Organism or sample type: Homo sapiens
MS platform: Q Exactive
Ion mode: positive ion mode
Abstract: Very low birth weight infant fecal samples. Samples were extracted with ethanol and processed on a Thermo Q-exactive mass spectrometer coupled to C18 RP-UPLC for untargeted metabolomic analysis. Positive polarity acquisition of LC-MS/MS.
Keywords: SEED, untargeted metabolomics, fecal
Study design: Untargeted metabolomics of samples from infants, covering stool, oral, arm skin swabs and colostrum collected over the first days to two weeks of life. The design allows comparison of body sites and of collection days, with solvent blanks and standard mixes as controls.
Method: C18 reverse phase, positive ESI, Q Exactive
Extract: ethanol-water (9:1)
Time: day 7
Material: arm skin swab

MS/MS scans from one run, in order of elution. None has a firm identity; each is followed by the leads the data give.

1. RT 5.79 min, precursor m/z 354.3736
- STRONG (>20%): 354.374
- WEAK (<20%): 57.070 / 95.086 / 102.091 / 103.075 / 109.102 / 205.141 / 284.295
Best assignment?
[M+H]+ of C23H47NO; a weak lead is N-undecyldodecanamide, CCCCCCCCCCCNC(=O)CCCCCCCCCCC or something close to it.
Annotated peaks: m/z 57.070 C4H9+; m/z 95.086 C7H11+; m/z 102.091 C5H12NO+; m/z 109.102 C8H13+; m/z 284.295 C18H38NO+ (loss of C5H10); m/z 354.374 C23H48NO+ precursor

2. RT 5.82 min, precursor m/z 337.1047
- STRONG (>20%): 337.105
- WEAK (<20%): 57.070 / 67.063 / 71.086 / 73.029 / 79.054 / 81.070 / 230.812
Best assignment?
Tentative composition C18H18NaO5+. A better scan would help confirm this.
Annotated peaks: m/z 57.070 C4H9+; m/z 71.086 C5H11+; m/z 73.029 C3H5O2+; m/z 79.054 C6H7+; m/z 81.070 C6H9+; m/z 337.105 C18H18NaO5+ precursor

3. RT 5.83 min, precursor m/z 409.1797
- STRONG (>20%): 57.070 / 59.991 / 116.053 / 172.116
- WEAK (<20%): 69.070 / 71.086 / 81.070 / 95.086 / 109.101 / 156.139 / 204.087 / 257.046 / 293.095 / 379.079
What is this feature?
Low-mass fragments fit 109.101 C8H13+, 95.086 C7H11+, 81.070 C6H9+, 71.086 C5H11+, 69.070 C5H9+, 57.070 C4H9+. Candidate ion formulas, none certain: C20H29N2O5S+, score 0.21.
